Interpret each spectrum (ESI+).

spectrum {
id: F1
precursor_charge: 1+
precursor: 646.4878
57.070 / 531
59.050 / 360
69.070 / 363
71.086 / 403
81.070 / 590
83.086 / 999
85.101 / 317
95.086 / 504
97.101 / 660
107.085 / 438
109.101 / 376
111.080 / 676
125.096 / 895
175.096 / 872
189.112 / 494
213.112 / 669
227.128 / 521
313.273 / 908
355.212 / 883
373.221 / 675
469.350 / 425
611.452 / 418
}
Ion formula probably C35H68NO9+. Observed at 355 s.
Peaks: 57.070 C4H9+ | 59.050 C3H7O+ | 69.070 C5H9+ | 71.086 C5H11+ | 81.070 C6H9+ | 83.086 C6H11+ | 85.101 C6H13+ | 95.086 C7H11+ | 97.101 C7H13+ | 107.085 C8H11+ | 109.101 C8H13+ | 111.080 C7H11O+ | 125.096 C8H13O+ | 175.096 C8H15O4+ | 189.112 C9H17O4+ | 213.112 C11H17O4+ | 227.128 C12H19O4+ | 313.273 C19H37O3+ | 355.212 C19H31O6+ | 373.221 C19H33O7+ | 469.350 C27H49O6+ | 611.452 C35H63O8+ loss of H2O + NH3

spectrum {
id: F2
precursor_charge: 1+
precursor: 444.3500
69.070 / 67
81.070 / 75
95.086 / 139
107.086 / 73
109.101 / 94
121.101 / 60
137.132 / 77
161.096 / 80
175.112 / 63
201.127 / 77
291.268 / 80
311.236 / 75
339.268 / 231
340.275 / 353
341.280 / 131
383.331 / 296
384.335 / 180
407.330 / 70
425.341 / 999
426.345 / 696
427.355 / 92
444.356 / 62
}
By mass alone: 137.132 C10H17+, 109.101 C8H13+, 107.086 C8H11+, 95.086 C7H11+, 81.070 C6H9+, 69.070 C5H9+. Observed at 355 s.

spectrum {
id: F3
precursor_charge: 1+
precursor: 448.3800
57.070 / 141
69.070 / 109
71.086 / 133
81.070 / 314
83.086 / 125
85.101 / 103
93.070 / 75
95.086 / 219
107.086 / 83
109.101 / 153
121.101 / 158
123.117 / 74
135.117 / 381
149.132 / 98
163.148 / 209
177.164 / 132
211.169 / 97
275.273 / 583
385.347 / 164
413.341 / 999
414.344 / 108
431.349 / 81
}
Ion formula probably C28H50NO3+. Observed at 356 s.
Peaks: 57.070 C4H9+ | 69.070 C5H9+ | 71.086 C5H11+ | 81.070 C6H9+ | 83.086 C6H11+ | 85.101 C6H13+ | 93.070 C7H9+ | 95.086 C7H11+ | 107.086 C8H11+ | 109.101 C8H13+ | 123.117 C9H15+ | 135.117 C10H15+ | 149.132 C11H17+ | 163.148 C12H19+ | 177.164 C13H21+ | 211.169 C13H23O2+ | 275.273 C20H35+ | 385.347 C27H45O+ loss of CH5NO2 | 413.341 C28H45O2+ loss of H2O + NH3

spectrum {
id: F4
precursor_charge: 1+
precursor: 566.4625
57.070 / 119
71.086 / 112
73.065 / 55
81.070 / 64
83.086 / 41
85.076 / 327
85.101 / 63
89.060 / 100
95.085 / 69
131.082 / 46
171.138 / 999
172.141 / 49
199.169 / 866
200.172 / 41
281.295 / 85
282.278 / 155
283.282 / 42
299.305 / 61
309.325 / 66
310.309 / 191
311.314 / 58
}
[M+NH4]+ of C30H60O8; a weak lead is CCCCCCCCCCOCCOCCOCCOCCOCCOCCOC(=O)CCCCCCC or something close to it. Observed at 356 s.
Possible structures for C30H60O8 [M+NH4]+ (probability): CCCCCCCCCC(=O)OCCOCCOCCOCCOCCOCCOCCCCCCCC, p=23% | CCCCCCCCCCOCCOCCOCCOCCOCCOCCOC(=O)CCCCCCC, p=20% | none of these, p=57%
Peaks: 57.070 C4H9+ | 71.086 C5H11+ | 73.065 C4H9O+ | 81.070 C6H9+ | 83.086 C6H11+ | 85.101 C6H13+ | 95.085 C7H11+ | 171.138 C10H19O2+ | 199.169 C12H23O2+ | 282.278 C18H36NO+ | 310.309 C20H40NO+

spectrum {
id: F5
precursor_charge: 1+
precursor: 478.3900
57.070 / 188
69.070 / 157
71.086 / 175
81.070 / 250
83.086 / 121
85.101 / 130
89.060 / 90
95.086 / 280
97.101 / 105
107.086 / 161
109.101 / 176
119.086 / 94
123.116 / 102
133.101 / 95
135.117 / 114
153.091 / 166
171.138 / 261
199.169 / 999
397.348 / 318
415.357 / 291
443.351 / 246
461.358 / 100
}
Ion formula probably C29H52NO4+. Observed at 356 s.
Peaks: 57.070 C4H9+ | 69.070 C5H9+ | 71.086 C5H11+ | 81.070 C6H9+ | 83.086 C6H11+ | 85.101 C6H13+ | 95.086 C7H11+ | 97.101 C7H13+ | 107.086 C8H11+ | 109.101 C8H13+ | 119.086 C9H11+ | 123.116 C9H15+ | 133.101 C10H13+ | 135.117 C10H15+ | 153.091 C9H13O2+ | 171.138 C10H19O2+ | 199.169 C12H23O2+ | 397.348 C28H45O+ loss of CH7NO3 | 415.357 C28H47O2+ loss of CH5NO2 | 443.351 C29H47O3+ loss of H2O + NH3

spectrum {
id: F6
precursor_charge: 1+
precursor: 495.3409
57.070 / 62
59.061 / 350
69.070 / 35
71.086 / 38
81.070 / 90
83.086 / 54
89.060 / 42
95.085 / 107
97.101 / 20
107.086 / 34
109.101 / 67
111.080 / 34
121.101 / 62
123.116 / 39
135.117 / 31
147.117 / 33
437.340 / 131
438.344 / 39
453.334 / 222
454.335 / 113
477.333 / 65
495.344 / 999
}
Mass differences fit H2O to 477.333. Candidate ion formulas, none certain: C27H47N2O6+, score 0.53. The first would be C27H46N2O6 as [M+H]+. Under C27H47N2O6+: peaks explained: 477.333 C27H45N2O5+, 453.334 C25H45N2O5+, 437.340 C25H45N2O4+, 147.117 C11H15+, 135.117 C10H15+, 123.116 C9H15+, 111.080 C7H11O+, 109.101 C8H13+, 107.086 C8H11+, 97.101 C7H13+, 95.085 C7H11+, 83.086 C6H11+, 81.070 C6H9+, 71.086 C5H11+, 69.070 C5H9+, 59.061 C2H7N2+, 57.070 C4H9+. Observed at 356 s.

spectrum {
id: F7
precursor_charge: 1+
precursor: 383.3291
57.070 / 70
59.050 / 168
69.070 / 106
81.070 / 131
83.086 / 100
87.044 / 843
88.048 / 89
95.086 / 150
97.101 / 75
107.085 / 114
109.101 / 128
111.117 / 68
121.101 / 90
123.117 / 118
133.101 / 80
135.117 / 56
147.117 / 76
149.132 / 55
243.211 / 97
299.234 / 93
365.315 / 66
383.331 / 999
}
Ion formula probably C27H43O+. This ion alone may not settle the call. Observed at 357 s.
Peaks: 57.070 C4H9+ | 59.050 C3H7O+ | 69.070 C5H9+ | 81.070 C6H9+ | 83.086 C6H11+ | 95.086 C7H11+ | 97.101 C7H13+ | 107.085 C8H11+ | 109.101 C8H13+ | 111.117 C8H15+ | 123.117 C9H15+ | 133.101 C10H13+ | 135.117 C10H15+ | 147.117 C11H15+ | 149.132 C11H17+ | 243.211 C18H27+ | 383.331 precursor

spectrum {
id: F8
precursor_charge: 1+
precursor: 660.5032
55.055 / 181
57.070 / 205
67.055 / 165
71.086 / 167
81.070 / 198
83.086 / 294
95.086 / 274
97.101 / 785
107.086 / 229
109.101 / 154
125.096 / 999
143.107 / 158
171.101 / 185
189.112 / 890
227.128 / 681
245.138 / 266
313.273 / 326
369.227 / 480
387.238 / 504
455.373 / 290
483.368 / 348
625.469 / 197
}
Ion formula probably C36H70NO9+. Observed at 357 s.
Peaks: 55.055 C4H7+ | 57.070 C4H9+ | 67.055 C5H7+ | 71.086 C5H11+ | 81.070 C6H9+ | 83.086 C6H11+ | 95.086 C7H11+ | 97.101 C7H13+ | 107.086 C8H11+ | 109.101 C8H13+ | 125.096 C8H13O+ | 143.107 C8H15O2+ | 171.101 C9H15O3+ | 189.112 C9H17O4+ | 227.128 C12H19O4+ | 245.138 C12H21O5+ | 313.273 C19H37O3+ | 387.238 C20H35O7+ | 455.373 C27H51O5+ | 483.368 C28H51O6+ | 625.469 C36H65O8+ loss of H2O + NH3

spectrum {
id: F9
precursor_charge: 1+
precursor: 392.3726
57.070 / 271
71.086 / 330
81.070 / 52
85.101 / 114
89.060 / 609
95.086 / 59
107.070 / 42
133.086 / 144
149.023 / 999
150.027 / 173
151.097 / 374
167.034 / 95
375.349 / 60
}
Ion formula C22H50NO4+; adduct and structure open. Observed at 359 s.
Peaks: 57.070 C4H9+ | 71.086 C5H11+ | 81.070 C6H9+ | 85.101 C6H13+ | 95.086 C7H11+ | 107.070 C4H11O3+ | 151.097 C6H15O4+ | 375.349 C22H47O4+ loss of NH3

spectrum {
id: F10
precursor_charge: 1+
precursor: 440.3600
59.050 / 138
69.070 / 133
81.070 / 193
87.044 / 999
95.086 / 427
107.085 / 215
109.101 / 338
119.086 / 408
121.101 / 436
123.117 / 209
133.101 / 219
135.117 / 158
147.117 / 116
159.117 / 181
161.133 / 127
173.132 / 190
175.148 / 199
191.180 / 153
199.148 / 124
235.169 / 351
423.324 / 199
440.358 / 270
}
By mass alone: 173.132 C13H17+, 161.133 C12H17+, 159.117 C12H15+, 147.117 C11H15+, 135.117 C10H15+, 133.101 C10H13+, 123.117 C9H15+, 119.086 C9H11+, 109.101 C8H13+, 107.085 C8H11+, 95.086 C7H11+, 87.044 C4H7O2+, 81.070 C6H9+, 69.070 C5H9+, 59.050 C3H7O+. Observed at 359 s.

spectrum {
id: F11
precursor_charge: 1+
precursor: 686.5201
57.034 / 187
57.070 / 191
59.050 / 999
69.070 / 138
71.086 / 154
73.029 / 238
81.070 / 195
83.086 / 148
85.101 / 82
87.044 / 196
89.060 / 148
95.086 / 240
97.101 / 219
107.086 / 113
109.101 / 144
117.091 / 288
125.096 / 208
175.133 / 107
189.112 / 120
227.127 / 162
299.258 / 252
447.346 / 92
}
Ion formula probably C38H72NO9+. Observed at 359 s.
Peaks: 57.034 C3H5O+ | 57.070 C4H9+ | 59.050 C3H7O+ | 69.070 C5H9+ | 71.086 C5H11+ | 73.029 C3H5O2+ | 81.070 C6H9+ | 83.086 C6H11+ | 85.101 C6H13+ | 87.044 C4H7O2+ | 95.086 C7H11+ | 97.101 C7H13+ | 107.086 C8H11+ | 109.101 C8H13+ | 117.091 C6H13O2+ | 125.096 C8H13O+ | 175.133 C9H19O3+ | 189.112 C9H17O4+ | 227.127 C12H19O4+ | 299.258 C18H35O3+

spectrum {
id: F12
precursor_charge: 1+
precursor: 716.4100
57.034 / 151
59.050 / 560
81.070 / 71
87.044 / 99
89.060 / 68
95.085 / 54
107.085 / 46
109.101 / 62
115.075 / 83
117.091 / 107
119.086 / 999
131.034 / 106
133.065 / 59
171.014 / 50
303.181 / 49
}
By mass alone: 119.086 C9H11+, 109.101 C8H13+, 95.085 C7H11+, 89.060 C4H9O2+, 87.044 C4H7O2+, 81.070 C6H9+, 59.050 C3H7O+, 57.034 C3H5O+. Observed at 360 s.

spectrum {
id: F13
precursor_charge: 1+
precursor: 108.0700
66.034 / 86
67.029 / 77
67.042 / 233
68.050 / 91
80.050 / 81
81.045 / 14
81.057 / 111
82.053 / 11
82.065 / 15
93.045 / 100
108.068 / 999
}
By mass alone: 93.045 C5H5N2+, 81.045 C4H5N2+, 80.050 C5H6N+, 68.050 C4H6N+, 67.029 C3H3N2+, 66.034 C4H4N+. Observed at 360 s.

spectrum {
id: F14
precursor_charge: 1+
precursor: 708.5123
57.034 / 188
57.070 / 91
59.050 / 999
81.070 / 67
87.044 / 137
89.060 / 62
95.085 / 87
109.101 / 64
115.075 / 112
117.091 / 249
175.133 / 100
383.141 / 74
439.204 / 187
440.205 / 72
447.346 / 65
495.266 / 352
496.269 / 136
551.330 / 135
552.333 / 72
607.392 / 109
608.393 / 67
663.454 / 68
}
By mass alone: 109.101 C8H13+, 95.085 C7H11+, 89.060 C4H9O2+, 87.044 C4H7O2+, 81.070 C6H9+, 59.050 C3H7O+, 57.070 C4H9+, 57.034 C3H5O+. Observed at 360 s.

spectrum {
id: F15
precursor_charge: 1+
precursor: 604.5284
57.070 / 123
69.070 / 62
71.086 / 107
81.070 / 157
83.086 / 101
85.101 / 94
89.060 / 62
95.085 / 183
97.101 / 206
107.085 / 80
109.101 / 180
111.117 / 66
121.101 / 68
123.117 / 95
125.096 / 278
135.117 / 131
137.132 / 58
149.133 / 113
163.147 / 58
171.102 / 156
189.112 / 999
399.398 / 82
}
Candidate ion formulas, none certain: C38H70NO4+, score 0.75. The first would be C38H66O4 as [M+NH4]+. Under C38H70NO4+: main product ions: 399.398 C29H51+, 189.112 C9H17O4+, 171.102 C9H15O3+, 163.147 C12H19+, 149.133 C11H17+, 137.132 C10H17+, 135.117 C10H15+, 125.096 C8H13O+, 123.117 C9H15+, 111.117 C8H15+, 109.101 C8H13+, 107.085 C8H11+, 97.101 C7H13+, 95.085 C7H11+, 85.101 C6H13+, 83.086 C6H11+, 81.070 C6H9+, 71.086 C5H11+, 69.070 C5H9+, 57.070 C4H9+. Observed at 362 s.

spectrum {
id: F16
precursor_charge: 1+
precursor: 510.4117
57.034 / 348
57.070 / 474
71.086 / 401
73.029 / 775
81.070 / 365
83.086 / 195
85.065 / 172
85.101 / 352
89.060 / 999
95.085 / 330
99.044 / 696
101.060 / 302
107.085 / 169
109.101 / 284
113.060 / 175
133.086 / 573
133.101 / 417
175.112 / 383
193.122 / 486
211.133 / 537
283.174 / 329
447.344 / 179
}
Ion formula probably C30H56NO5+. This ion alone may not settle the call. Observed at 363 s.
Peaks: 57.034 C3H5O+ | 57.070 C4H9+ | 71.086 C5H11+ | 73.029 C3H5O2+ | 81.070 C6H9+ | 83.086 C6H11+ | 85.065 C5H9O+ | 85.101 C6H13+ | 95.085 C7H11+ | 99.044 C5H7O2+ | 101.060 C5H9O2+ | 107.085 C8H11+ | 109.101 C8H13+ | 113.060 C6H9O2+ | 133.101 C10H13+ | 175.112 C12H15O+ | 193.122 C12H17O2+ | 211.133 C12H19O3+ | 447.344 C28H47O4+ loss of C2H9NO

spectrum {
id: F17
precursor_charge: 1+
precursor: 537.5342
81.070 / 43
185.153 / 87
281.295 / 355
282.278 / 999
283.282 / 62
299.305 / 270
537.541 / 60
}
Likely N-[2-(hexadecanoylamino)ethyl]hexadecanamide, CCCCCCCCCCCCCCCC(=O)NCCNC(=O)CCCCCCCCCCCCCCC or a close isomer (C34H68N2O2, [M+H]+). Likely class: Fatty Acyls. Observed at 363 s.
Possible structures for C34H68N2O2 [M+H]+ (probability): N-[2-(hexadecanoylamino)ethyl]hexadecanamide, CCCCCCCCCCCCCCCC(=O)NCCNC(=O)CCCCCCCCCCCCCCC, p=71% | 2-hexyl-N-[2-(2-hexyldecanoylamino)ethyl]decanamide, CCCCCCCCC(CCCCCC)C(=O)NCCNC(=O)C(CCCCCC)CCCCCCCC, p=4% | none of these, p=25%
Peaks: 81.070 C6H9+ | 185.153 C11H21O2+ | 281.295 C18H37N2+ | 282.278 C18H36NO+ | 299.305 C18H39N2O+ | 537.541 precursor

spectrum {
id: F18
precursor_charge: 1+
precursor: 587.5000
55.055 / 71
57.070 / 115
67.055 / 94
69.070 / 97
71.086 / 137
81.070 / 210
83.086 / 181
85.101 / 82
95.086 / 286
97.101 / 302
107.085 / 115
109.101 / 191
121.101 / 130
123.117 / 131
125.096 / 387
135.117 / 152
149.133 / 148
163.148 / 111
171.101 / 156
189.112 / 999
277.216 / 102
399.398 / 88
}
Ion formula probably C38H67O4+. Observed at 363 s.
Peaks: 55.055 C4H7+ | 57.070 C4H9+ | 67.055 C5H7+ | 69.070 C5H9+ | 71.086 C5H11+ | 81.070 C6H9+ | 83.086 C6H11+ | 85.101 C6H13+ | 95.086 C7H11+ | 97.101 C7H13+ | 107.085 C8H11+ | 109.101 C8H13+ | 123.117 C9H15+ | 125.096 C8H13O+ | 135.117 C10H15+ | 149.133 C11H17+ | 163.148 C12H19+ | 171.101 C9H15O3+ | 189.112 C9H17O4+ | 277.216 C18H29O2+ | 399.398 C29H51+

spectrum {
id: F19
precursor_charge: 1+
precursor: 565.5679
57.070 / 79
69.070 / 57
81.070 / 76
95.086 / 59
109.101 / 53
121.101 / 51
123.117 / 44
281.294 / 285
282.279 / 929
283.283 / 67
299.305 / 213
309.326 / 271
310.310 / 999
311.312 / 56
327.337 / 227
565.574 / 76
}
Likely N-[2-(hexadecanoylamino)ethyl]octadecanamide, CCCCCCCCCCCCCCCCCC(=O)NCCNC(=O)CCCCCCCCCCCCCCC or a close isomer (C36H72N2O2, [M+H]+). Observed at 364 s.
Possible structures for C36H72N2O2 [M+H]+ (probability): N-[2-(hexadecanoylamino)ethyl]octadecanamide, CCCCCCCCCCCCCCCCCC(=O)NCCNC(=O)CCCCCCCCCCCCCCC, p=72% | none of these, p=28%
Peaks: 57.070 C4H9+ | 69.070 C5H9+ | 81.070 C6H9+ | 95.086 C7H11+ | 109.101 C8H13+ | 123.117 C9H15+ | 281.294 C18H37N2+ | 282.279 C18H36NO+ | 299.305 C18H39N2O+ | 309.326 C20H41N2+ | 310.310 C20H40NO+ | 327.337 C20H43N2O+

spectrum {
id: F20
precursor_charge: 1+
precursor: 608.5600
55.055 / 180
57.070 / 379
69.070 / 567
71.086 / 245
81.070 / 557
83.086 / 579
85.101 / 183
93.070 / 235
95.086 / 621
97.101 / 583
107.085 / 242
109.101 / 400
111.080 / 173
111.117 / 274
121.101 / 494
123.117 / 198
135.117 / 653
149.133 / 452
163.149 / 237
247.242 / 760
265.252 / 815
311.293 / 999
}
C38H74NO4+; most likely C38H70O4 as [M+NH4]+. No structure assigned. Observed at 364 s.
Possible structures for C38H70O4 [M+NH4]+ (probability): Polyoxyethylene dioleate, CCCCCCCCC=CCCCCCCCC(=O)OCCOC(=O)CCCCCCCC=CCCCCCCCC, p=21% | 1-[(Z)-octadec-9-enoyl]oxyethyl (Z)-octadec-9-enoate, CCCCCCCCC=CCCCCCCCC(=O)OC(C)OC(=O)CCCCCCCC=CCCCCCCCC, p=17% | none of these, p=62%
Peaks: 55.055 C4H7+ | 57.070 C4H9+ | 69.070 C5H9+ | 71.086 C5H11+ | 81.070 C6H9+ | 83.086 C6H11+ | 85.101 C6H13+ | 93.070 C7H9+ | 95.086 C7H11+ | 97.101 C7H13+ | 107.085 C8H11+ | 109.101 C8H13+ | 111.080 C7H11O+ | 111.117 C8H15+ | 123.117 C9H15+ | 135.117 C10H15+ | 149.133 C11H17+ | 163.149 C12H19+ | 247.242 C18H31+ | 265.252 C18H33O+ | 311.293 C20H39O2+

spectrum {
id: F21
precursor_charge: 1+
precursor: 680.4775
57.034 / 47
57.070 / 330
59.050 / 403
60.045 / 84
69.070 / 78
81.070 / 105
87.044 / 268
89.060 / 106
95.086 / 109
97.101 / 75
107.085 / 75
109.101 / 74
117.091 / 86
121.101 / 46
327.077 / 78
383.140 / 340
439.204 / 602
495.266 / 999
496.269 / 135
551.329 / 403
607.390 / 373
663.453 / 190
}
Ion formula probably C42H67NO4P+. A better scan would help confirm this. Observed at 365 s.
Possible structures for C42H63O4P [M+NH4]+ (probability): Tris(2,4-di-tert-butylphenyl)phosphate, CC(C)(C)c1ccc(OP(=O)(Oc2ccc(C(C)(C)C)cc2C(C)(C)C)Oc2ccc(C(C)(C)C)cc2C(C)(C)C)c(C(C)(C)C)c1, p=30% | none of these, p=70%
Peaks: 57.034 C3H5O+ | 57.070 C4H9+ | 59.050 C3H7O+ | 69.070 C5H9+ | 81.070 C6H9+ | 95.086 C7H11+ | 97.101 C7H13+ | 107.085 C8H11+ | 109.101 C8H13+ | 327.077 C18H16O4P+ | 383.140 C22H24O4P+ | 439.204 C26H32O4P+ | 495.266 C30H40O4P+ | 551.329 C34H48O4P+ | 607.390 C38H56O4P+ loss of C4H11N | 663.453 C42H64O4P+ loss of NH3

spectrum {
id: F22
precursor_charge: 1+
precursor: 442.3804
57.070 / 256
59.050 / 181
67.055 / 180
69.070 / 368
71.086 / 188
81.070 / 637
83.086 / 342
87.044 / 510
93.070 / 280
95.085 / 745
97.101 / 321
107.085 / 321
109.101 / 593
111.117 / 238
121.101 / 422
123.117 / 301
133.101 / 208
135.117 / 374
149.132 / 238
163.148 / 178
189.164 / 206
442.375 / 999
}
By mass alone: 163.148 C12H19+, 149.132 C11H17+, 135.117 C10H15+, 133.101 C10H13+, 123.117 C9H15+, 111.117 C8H15+, 109.101 C8H13+, 107.085 C8H11+, 97.101 C7H13+, 95.085 C7H11+, 93.070 C7H9+, 87.044 C4H7O2+, 83.086 C6H11+, 81.070 C6H9+, 71.086 C5H11+, 69.070 C5H9+, 67.055 C5H7+, 59.050 C3H7O+, 57.070 C4H9+. Candidate ion formulas, none certain: C26H53NO2P+, score 0.20. Observed at 365 s.

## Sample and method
Sample origin: Homo sapiens
MS platform: Q Exactive
Preparation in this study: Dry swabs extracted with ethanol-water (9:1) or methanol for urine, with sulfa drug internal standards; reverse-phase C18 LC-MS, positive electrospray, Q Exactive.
Method: C18 positive ESI, Q Exactive
Title: Amerindians UrbanizationGradient
